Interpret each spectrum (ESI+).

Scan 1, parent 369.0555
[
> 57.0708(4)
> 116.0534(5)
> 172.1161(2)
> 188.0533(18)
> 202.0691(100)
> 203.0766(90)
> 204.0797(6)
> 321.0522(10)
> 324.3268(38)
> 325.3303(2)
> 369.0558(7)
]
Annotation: Ion C19H17N2S3+, likely [M+H]+ of C19H16N2S3; structure open. Observed at 2326 s.
Annotated peaks: 116.0534 C5H10NS+; 188.0533 C11H10NS+; 202.0691 C12H12NS+; 203.0766 C12H13NS+•; 321.0522 C18H13N2S2+ (loss of CH4S); 369.0558 C19H17N2S3+ (precursor)

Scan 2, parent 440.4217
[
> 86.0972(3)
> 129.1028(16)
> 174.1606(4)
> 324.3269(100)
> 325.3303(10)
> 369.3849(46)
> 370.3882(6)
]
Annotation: Ranked ion formulas (unconfirmed): C26H54N3O2+ 0.77. The first would be C26H53N3O2 as [M+H]+. Under C26H54N3O2+: assigned ions: 369.3849 C23H49N2O+, 324.3269 C21H42NO+, 129.1028 C6H13N2O+. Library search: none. Observed at 2330 s.

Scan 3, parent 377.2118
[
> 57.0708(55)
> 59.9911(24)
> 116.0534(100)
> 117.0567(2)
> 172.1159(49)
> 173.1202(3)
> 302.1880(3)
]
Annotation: Tentative composition C18H37N2S3+. Observed at 2341 s.
Possible structures for C18H36N2S3 [M+H]+ (probability): dibutylcarbamothioyl N,N-dibutylcarbamodithioate, CCCCN(CCCC)C(=S)SC(=S)N(CCCC)CCCC 30%; CC(C)CN(CC(C)C)C(=S)SC(=S)N(CC(C)C)CC(C)C 13%; other 57%
Annotated peaks: 57.0708 C4H9+; 59.9911 CH2NS+; 116.0534 C5H10NS+; 172.1159 C9H18NS+

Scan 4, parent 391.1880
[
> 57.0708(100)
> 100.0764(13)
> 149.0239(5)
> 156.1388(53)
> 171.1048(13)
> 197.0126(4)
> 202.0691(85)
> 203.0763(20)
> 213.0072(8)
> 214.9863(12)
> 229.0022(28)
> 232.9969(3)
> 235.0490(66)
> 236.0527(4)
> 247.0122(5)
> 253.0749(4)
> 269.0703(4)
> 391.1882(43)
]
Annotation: Likely metal adduct ion. Observed at 2348 s.

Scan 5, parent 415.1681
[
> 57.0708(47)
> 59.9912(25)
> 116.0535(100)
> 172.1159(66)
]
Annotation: Small ions: 57.0708 C4H9+. Ranked ion formulas (unconfirmed): C22H27N2O4S+ 0.11. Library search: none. Observed at 2348 s.

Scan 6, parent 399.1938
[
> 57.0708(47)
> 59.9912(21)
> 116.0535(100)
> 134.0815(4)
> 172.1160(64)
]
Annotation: Tentative composition C18H36N2NaS3+. Observed at 2348 s.
Possible structures for C18H36N2S3 [M+Na]+ (probability): dibutylcarbamothioyl N,N-dibutylcarbamodithioate, CCCCN(CCCC)C(=S)SC(=S)N(CCCC)CCCC 30%; other 70%
Annotated peaks: 57.0708 C4H9+; 59.9912 CH2NS+; 116.0535 C5H10NS+; 172.1160 C9H18NS+

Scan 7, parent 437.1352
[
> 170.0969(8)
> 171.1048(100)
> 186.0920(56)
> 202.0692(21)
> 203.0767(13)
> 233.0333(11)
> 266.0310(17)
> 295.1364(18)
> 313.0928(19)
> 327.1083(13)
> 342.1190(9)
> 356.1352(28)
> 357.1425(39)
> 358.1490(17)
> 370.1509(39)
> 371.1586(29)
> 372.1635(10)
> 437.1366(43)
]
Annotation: Ion C24H25N2O2S2+, likely [M+H]+ of C24H24N2O2S2; structure open. This scan alone may not settle the call. Observed at 2361 s.
Possible structures for C24H24N2O2S2 [M+H]+ (probability): CN(C)c1cccc2c(SS(=O)(=O)c3cccc4c(N(C)C)cccc34)cccc12 (in silico) 11%; other 89%
Annotated peaks: 170.0969 C12H12N+; 171.1048 C12H13N+•; 186.0920 C12H12NO+; 202.0692 C12H12NS+; 203.0767 C12H13NS+•; 233.0333 C12H11NS2+•; 266.0310 C12H12NO2S2+; 295.1364 C22H17N+•; 313.0928 C21H15NS+•; 327.1083 C22H17NS+•; 356.1352 C23H20N2S+•; 370.1509 C24H22N2S+•; 371.1586 C24H23N2S+ (loss of H2O2S); 437.1366 C24H25N2O2S2+ (precursor)

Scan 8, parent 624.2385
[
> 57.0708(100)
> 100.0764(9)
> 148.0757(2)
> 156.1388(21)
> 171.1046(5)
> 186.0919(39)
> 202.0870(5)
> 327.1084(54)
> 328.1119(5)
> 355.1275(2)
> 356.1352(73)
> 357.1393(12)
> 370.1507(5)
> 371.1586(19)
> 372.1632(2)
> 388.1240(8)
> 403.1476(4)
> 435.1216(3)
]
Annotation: Small ions: 100.0764 C5H10NO+, 57.0708 C4H9+. Formula: undetermined. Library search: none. Observed at 2367 s.

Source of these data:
Run type: blank
Method: hydroxyl derivatization
Data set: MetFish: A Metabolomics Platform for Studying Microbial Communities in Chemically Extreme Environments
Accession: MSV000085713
